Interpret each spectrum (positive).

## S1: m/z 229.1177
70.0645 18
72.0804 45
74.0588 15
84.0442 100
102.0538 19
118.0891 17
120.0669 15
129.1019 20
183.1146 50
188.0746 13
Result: [M+H]+ of C10H16N2O4; a weak lead is Pyroglutamylvaline, CC(C)C(NC(=O)C1CCC(=O)N1)C(=O)O or something close to it. Likely class: Carboxylic acids and derivatives. tR 2.1 min.
Candidates for C10H16N2O4 [M+H]+, with the chance of each: Pyroglutamylvaline, CC(C)C(NC(=O)C1CCC(=O)N1)C(=O)O (0.52); not listed (0.48)
Annotated peaks: m/z 129.1019 C6H13N2O+; m/z 84.0442 C4H6NO+; m/z 72.0804 C4H10N+; m/z 70.0645 C4H8N+

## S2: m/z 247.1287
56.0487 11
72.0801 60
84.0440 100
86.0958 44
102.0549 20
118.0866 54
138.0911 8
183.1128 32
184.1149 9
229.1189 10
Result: [M+H]+ of C10H18N2O5; a weak lead is H-glu-val-oh, CC(C)C(NC(=O)C(N)CCC(=O)O)C(=O)O or something close to it. Likely class: Carboxylic acids and derivatives. tR 2.1 min.
Candidates for C10H18N2O5 [M+H]+, with the chance of each: H-glu-val-oh, CC(C)C(NC(=O)C(N)CCC(=O)O)C(=O)O (0.63); gamma-glutamylvaline, CC(C)C(NC(=O)CCC(N)C(=O)O)C(=O)O (0.04); not listed (0.33)
Annotated peaks: m/z 229.1189 C10H17N2O4+; m/z 183.1128 C9H15N2O2+; m/z 138.0911 C8H12NO+; m/z 118.0866 C5H12NO2+; m/z 102.0549 C4H8NO2+; m/z 86.0958 C5H12N+; m/z 84.0440 C4H6NO+; m/z 72.0801 C4H10N+; m/z 56.0487 C3H6N+

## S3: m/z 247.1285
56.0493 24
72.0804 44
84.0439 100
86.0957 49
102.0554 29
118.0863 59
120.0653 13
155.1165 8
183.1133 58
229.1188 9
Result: [M+H]+ of C10H18N2O5; a weak lead is H-glu-val-oh, CC(C)C(NC(=O)C(N)CCC(=O)O)C(=O)O or something close to it. Likely class: Carboxylic acids and derivatives. tR 2.2 min.
Candidates for C10H18N2O5 [M+H]+, with the chance of each: H-glu-val-oh, CC(C)C(NC(=O)C(N)CCC(=O)O)C(=O)O (0.64); gamma-glutamylvaline, CC(C)C(NC(=O)CCC(N)C(=O)O)C(=O)O (0.04); not listed (0.32)
Annotated peaks: m/z 229.1188 C10H17N2O4+; m/z 183.1133 C9H15N2O2+; m/z 120.0653 C4H10NO3+; m/z 118.0863 C5H12NO2+; m/z 102.0554 C4H8NO2+; m/z 86.0957 C5H12N+; m/z 84.0439 C4H6NO+; m/z 72.0804 C4H10N+; m/z 56.0493 C3H6N+

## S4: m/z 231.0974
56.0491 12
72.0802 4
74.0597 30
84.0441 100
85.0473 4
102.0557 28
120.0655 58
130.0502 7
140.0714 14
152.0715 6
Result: [M+H-H2O]+ of C9H16N2O6; a weak lead is Glu-Thr, CC(O)C(NC(=O)C(N)CCC(=O)O)C(=O)O or something close to it. Likely class: Carboxylic acids and derivatives. tR 2.2 min.
Candidates, with the chance of each: CC(O)C(NC(=O)C1CCC(=O)N1)C(=O)O as [M+H]+ (0.25); Glu-Thr, CC(O)C(NC(=O)C(N)CCC(=O)O)C(=O)O as [M+H-H2O]+ (0.20); gamma-glutamylthreonine, CC(O)C(NC(=O)CCC(N)C(=O)O)C(=O)O as [M+H-H2O]+ (0.04); not listed (0.51)
Annotated peaks: m/z 152.0715 C8H10NO2+; m/z 140.0714 C7H10NO2+; m/z 130.0502 C5H8NO3+; m/z 120.0655 C4H10NO3+; m/z 102.0557 C4H8NO2+; m/z 84.0441 C4H6NO+; m/z 74.0597 C3H8NO+; m/z 56.0491 C3H6N+

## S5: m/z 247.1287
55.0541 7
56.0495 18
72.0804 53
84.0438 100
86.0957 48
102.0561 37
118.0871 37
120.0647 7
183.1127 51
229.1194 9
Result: [M+H]+ of C10H18N2O5; a weak lead is H-glu-val-oh, CC(C)C(NC(=O)C(N)CCC(=O)O)C(=O)O or something close to it. Likely class: Carboxylic acids and derivatives. tR 2.2 min.
Candidates for C10H18N2O5 [M+H]+, with the chance of each: H-glu-val-oh, CC(C)C(NC(=O)C(N)CCC(=O)O)C(=O)O (0.63); gamma-glutamylvaline, CC(C)C(NC(=O)CCC(N)C(=O)O)C(=O)O (0.04); not listed (0.33)
Annotated peaks: m/z 229.1194 C10H17N2O4+; m/z 183.1127 C9H15N2O2+; m/z 120.0647 C4H10NO3+; m/z 118.0871 C5H12NO2+; m/z 86.0957 C5H12N+; m/z 84.0438 C4H6NO+; m/z 72.0804 C4H10N+; m/z 56.0495 C3H6N+; m/z 55.0541 C4H7+

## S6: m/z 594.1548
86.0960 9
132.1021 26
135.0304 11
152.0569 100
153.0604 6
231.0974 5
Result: Best ion formula, uncertain: C19H29N7O13P+. Likely class: Purine nucleotides. tR 2.2 min.
Annotated peaks: m/z 152.0569 C5H6N5O+; m/z 135.0304 C5H3N4O+; m/z 132.1021 C6H14NO2+; m/z 86.0960 C5H12N+

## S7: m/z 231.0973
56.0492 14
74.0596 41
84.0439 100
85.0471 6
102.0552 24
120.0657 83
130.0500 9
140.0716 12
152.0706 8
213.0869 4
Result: [M+H-H2O]+ of C9H16N2O6; a weak lead is Glu-Thr, CC(O)C(NC(=O)C(N)CCC(=O)O)C(=O)O or something close to it. Likely class: Carboxylic acids and derivatives. tR 2.2 min.
Candidates, with the chance of each: CC(O)C(NC(=O)C1CCC(=O)N1)C(=O)O as [M+H]+ (0.25); Glu-Thr, CC(O)C(NC(=O)C(N)CCC(=O)O)C(=O)O as [M+H-H2O]+ (0.20); gamma-glutamylthreonine, CC(O)C(NC(=O)CCC(N)C(=O)O)C(=O)O as [M+H-H2O]+ (0.04); not listed (0.51)
Annotated peaks: m/z 213.0869 C9H13N2O4+; m/z 152.0706 C8H10NO2+; m/z 140.0716 C7H10NO2+; m/z 130.0500 C5H8NO3+; m/z 120.0657 C4H10NO3+; m/z 102.0552 C4H8NO2+; m/z 84.0439 C4H6NO+; m/z 74.0596 C3H8NO+; m/z 56.0492 C3H6N+

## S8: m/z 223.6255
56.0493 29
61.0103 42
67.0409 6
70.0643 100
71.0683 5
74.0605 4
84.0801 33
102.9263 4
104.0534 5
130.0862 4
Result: Formula: undetermined. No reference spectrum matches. tR 2.2 min.

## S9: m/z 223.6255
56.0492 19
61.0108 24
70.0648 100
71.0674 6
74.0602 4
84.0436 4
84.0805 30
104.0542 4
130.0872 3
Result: Formula: undetermined. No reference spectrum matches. tR 2.2 min.

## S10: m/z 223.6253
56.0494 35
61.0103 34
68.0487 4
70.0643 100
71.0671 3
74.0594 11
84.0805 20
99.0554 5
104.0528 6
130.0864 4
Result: Formula: undetermined. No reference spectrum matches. tR 2.2 min.

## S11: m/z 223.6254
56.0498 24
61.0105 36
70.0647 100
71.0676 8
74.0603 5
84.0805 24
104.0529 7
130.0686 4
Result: Formula: undetermined. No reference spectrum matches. tR 2.2 min.

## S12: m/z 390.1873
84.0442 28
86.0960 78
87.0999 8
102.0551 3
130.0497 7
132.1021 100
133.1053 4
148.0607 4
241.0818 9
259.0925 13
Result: [M+H]+ of C16H27N3O8; a weak lead is Glu-Glu-Ile, CCC(C)C(NC(=O)C(CCC(=O)O)NC(=O)C(N)CCC(=O)O)C(=O)O or something close to it. tR 2.2 min.
Candidates for C16H27N3O8 [M+H]+, with the chance of each: Glu-Glu-Ile, CCC(C)C(NC(=O)C(CCC(=O)O)NC(=O)C(N)CCC(=O)O)C(=O)O (0.30); Glu-Glu-Leu, CC(C)CC(NC(=O)C(CCC(=O)O)NC(=O)C(N)CCC(=O)O)C(=O)O (0.10); Glu-Ile-Glu, CCC(C)C(NC(=O)C(N)CCC(=O)O)C(=O)NC(CCC(=O)O)C(=O)O (0.03); not listed (0.57)
Annotated peaks: m/z 259.0925 C10H15N2O6+; m/z 241.0818 C10H13N2O5+; m/z 132.1021 C6H14NO2+; m/z 130.0497 C5H8NO3+; m/z 86.0960 C5H12N+; m/z 84.0442 C4H6NO+

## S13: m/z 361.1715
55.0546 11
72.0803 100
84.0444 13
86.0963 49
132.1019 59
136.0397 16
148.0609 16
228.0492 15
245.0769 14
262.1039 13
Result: [M+H]+ of C14H24N4O7; a weak lead is Val-Asn-Glu, CC(C)C(N)C(=O)NC(CC(N)=O)C(=O)NC(CCC(=O)O)C(=O)O or something close to it. tR 2.2 min.
Candidates for C14H24N4O7 [M+H]+, with the chance of each: Val-Asn-Glu, CC(C)C(N)C(=O)NC(CC(N)=O)C(=O)NC(CCC(=O)O)C(=O)O (0.42); not listed (0.58)
Annotated peaks: m/z 262.1039 C9H16N3O6+; m/z 245.0769 C9H13N2O6+; m/z 228.0492 C7H8N4O5+•; m/z 148.0609 C5H10NO4+; m/z 136.0397 C7H6NO2+; m/z 132.1019 C6H14NO2+; m/z 86.0963 C5H12N+; m/z 84.0444 C4H6NO+; m/z 72.0803 C4H10N+; m/z 55.0546 C4H7+

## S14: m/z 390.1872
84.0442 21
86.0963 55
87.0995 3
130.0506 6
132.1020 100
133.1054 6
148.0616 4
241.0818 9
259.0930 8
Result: [M+H]+ of C16H27N3O8; a weak lead is Glu-Glu-Ile, CCC(C)C(NC(=O)C(CCC(=O)O)NC(=O)C(N)CCC(=O)O)C(=O)O or something close to it. tR 2.2 min.
Candidates for C16H27N3O8 [M+H]+, with the chance of each: Glu-Glu-Ile, CCC(C)C(NC(=O)C(CCC(=O)O)NC(=O)C(N)CCC(=O)O)C(=O)O (0.30); Glu-Glu-Leu, CC(C)CC(NC(=O)C(CCC(=O)O)NC(=O)C(N)CCC(=O)O)C(=O)O (0.10); Glu-Ile-Glu, CCC(C)C(NC(=O)C(N)CCC(=O)O)C(=O)NC(CCC(=O)O)C(=O)O (0.03); not listed (0.57)
Annotated peaks: m/z 259.0930 C10H15N2O6+; m/z 241.0818 C10H13N2O5+; m/z 132.1020 C6H14NO2+; m/z 130.0506 C5H8NO3+; m/z 86.0963 C5H12N+; m/z 84.0442 C4H6NO+

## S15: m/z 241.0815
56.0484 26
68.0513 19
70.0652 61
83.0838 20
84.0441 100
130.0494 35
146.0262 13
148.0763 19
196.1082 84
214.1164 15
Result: Best ion formula, uncertain: C10H13N2O5+. tR 2.2 min.
Annotated peaks: m/z 148.0763 C9H10NO+; m/z 130.0494 C5H8NO3+; m/z 84.0441 C4H6NO+; m/z 70.0652 C4H8N+

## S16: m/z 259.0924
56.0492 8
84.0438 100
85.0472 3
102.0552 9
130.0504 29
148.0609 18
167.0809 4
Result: [M+H-H2O]+ of C10H16N2O7; a weak lead is Glu-glu, NC(CCC(=O)O)C(=O)NC(CCC(=O)O)C(=O)O or something close to it. Likely class: Carboxylic acids and derivatives. tR 2.2 min.
Candidates, with the chance of each: Glu-glu, NC(CCC(=O)O)C(=O)NC(CCC(=O)O)C(=O)O as [M+H-H2O]+ (0.53); PyroGlu-Glu, O=C(O)CCC(NC(=O)C1CCC(=O)N1)C(=O)O as [M+H]+ (0.17); .gamma.-Glutamyl-L-glutamic Acid, NC(CCC(=O)NC(CCC(=O)O)C(=O)O)C(=O)O as [M+H-H2O]+ (0.08); not listed (0.22)
Annotated peaks: m/z 148.0609 C5H10NO4+; m/z 130.0504 C5H8NO3+; m/z 102.0552 C4H8NO2+; m/z 84.0438 C4H6NO+; m/z 56.0492 C3H6N+

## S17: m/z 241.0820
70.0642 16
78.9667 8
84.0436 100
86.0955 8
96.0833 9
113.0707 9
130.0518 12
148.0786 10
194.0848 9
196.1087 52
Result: Best ion formula, uncertain: C10H13N2O5+. A better scan would help confirm this. tR 2.2 min.
Annotated peaks: m/z 130.0518 C8H6N2+•; m/z 113.0707 C5H9N2O+; m/z 84.0436 C4H6NO+; m/z 70.0642 C4H8N+

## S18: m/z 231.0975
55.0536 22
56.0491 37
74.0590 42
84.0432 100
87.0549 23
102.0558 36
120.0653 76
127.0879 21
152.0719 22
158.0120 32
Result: Composition C9H15N2O5+; not identified further. A better scan would help confirm this. tR 2.3 min.

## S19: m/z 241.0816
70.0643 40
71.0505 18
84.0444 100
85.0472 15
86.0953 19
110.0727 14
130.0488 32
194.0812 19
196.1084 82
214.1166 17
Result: Best ion formula, uncertain: C10H13N2O5+. tR 2.3 min.

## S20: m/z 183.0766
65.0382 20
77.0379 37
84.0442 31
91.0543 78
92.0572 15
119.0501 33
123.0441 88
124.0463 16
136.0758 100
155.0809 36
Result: Likely formula C8H10N2O3 ([M+H]+, ion C8H11N2O3+). tR 2.3 min.
Annotated peaks: m/z 155.0809 C7H11N2O2+; m/z 123.0441 C7H7O2+; m/z 91.0543 C7H7+; m/z 84.0442 C4H6NO+; m/z 77.0379 C6H5+; m/z 65.0382 C5H5+

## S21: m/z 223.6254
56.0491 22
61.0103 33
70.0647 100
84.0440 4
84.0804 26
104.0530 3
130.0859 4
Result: Formula: undetermined. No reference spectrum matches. tR 2.3 min.

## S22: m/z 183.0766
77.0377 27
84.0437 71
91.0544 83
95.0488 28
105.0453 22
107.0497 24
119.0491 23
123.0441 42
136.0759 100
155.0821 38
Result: Likely formula C8H10N2O3 ([M+H]+, ion C8H11N2O3+). tR 2.3 min.
Annotated peaks: m/z 155.0821 C7H11N2O2+; m/z 123.0441 C7H7O2+; m/z 107.0497 C7H7O+; m/z 105.0453 C6H5N2+; m/z 95.0488 C6H7O+; m/z 91.0544 C7H7+; m/z 84.0437 C4H6NO+; m/z 77.0377 C6H5+

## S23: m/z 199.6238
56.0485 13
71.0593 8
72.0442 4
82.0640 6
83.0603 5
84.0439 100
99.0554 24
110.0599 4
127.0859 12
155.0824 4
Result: Formula: undetermined. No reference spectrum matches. tR 2.3 min.

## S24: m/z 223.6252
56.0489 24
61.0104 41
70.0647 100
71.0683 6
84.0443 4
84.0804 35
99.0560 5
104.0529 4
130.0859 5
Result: Formula: undetermined. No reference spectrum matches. tR 2.3 min.

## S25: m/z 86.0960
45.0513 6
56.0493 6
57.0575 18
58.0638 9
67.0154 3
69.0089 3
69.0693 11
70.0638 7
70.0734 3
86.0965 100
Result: Likely formula C5H11N ([M+H]+, ion C5H12N+). A better scan would help confirm this. tR 2.3 min.
Candidates for C5H11N [M+H]+, with the chance of each: pentan-2-imine, CCCC(C)=N (0.14); Piperidine, C1CCNCC1 (0.04); pentan-3-imine, CCC(=N)CC (0.03); pent-1-en-1-amine, CCCC=CN (0.03); not listed (0.76)
Annotated peaks: m/z 86.0965 C5H12N+ (precursor); m/z 69.0693 C5H9+; m/z 56.0493 C3H6N+

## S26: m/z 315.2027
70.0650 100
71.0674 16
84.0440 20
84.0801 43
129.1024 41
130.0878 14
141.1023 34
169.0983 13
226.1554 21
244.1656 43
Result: [M+H]+ of C14H26N4O4; a weak lead is alanylprolyllysine, CC(N)C(=O)N1CCCC1C(=O)NC(CCCCN)C(=O)O or something close to it. tR 2.3 min.
Candidates for C14H26N4O4 [M+H]+, with the chance of each: alanylprolyllysine, CC(N)C(=O)N1CCCC1C(=O)NC(CCCCN)C(=O)O (0.14); prolylalanyllysine, CC(NC(=O)C1CCCN1)C(=O)NC(CCCCN)C(=O)O (0.13); Pro-Lys-Ala, CC(NC(=O)C(CCCCN)NC(=O)C1CCCN1)C(=O)O (0.10); Lys-Pro-Ala, CC(NC(=O)C1CCCN1C(=O)C(N)CCCCN)C(=O)O (0.04); not listed (0.59)
Annotated peaks: m/z 244.1656 C11H22N3O3+; m/z 226.1554 C11H20N3O2+; m/z 141.1023 C7H13N2O+; m/z 129.1024 C6H13N2O+; m/z 84.0801 C5H10N+; m/z 84.0440 C4H6NO+; m/z 70.0650 C4H8N+

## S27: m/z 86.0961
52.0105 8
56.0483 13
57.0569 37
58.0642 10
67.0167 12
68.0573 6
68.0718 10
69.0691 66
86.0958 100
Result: Likely formula C5H11N ([M+H]+, ion C5H12N+). A better scan would help confirm this. tR 2.3 min.
Candidates for C5H11N [M+H]+, with the chance of each: pentan-2-imine, CCCC(C)=N (0.14); Piperidine, C1CCNCC1 (0.04); pentan-3-imine, CCC(=N)CC (0.03); pent-1-en-1-amine, CCCC=CN (0.03); not listed (0.76)
Annotated peaks: m/z 86.0958 C5H12N+ (precursor); m/z 69.0691 C5H9+; m/z 58.0642 C3H8N+

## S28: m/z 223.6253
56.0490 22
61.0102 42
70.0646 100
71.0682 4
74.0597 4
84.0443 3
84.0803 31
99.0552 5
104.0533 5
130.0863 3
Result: Formula: undetermined. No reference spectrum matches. tR 2.3 min.

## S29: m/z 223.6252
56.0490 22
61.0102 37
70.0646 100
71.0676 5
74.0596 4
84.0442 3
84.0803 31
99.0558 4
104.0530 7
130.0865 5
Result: Formula: undetermined. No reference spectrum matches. tR 2.3 min.

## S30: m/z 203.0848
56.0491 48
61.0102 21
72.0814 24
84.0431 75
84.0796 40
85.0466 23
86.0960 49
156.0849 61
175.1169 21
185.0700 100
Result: Best ion formula, uncertain: C8H15N2O2S+. A better scan would help confirm this. tR 2.3 min.

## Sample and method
Species: Pseudomonas aeruginosa
Mass spectrometer: timsTOF Pro
Study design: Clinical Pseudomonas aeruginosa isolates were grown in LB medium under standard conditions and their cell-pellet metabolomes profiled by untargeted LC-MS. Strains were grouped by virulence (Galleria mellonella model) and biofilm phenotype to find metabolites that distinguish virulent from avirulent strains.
Medium: LB medium
Method: reversed-phase C18 LC-MS, ESI positive, timsTOF Pro
Time: grown to OD600 about 2
Material: bacterial cell pellet
Extract: methanol
Strain: isolate ESP088
Dataset: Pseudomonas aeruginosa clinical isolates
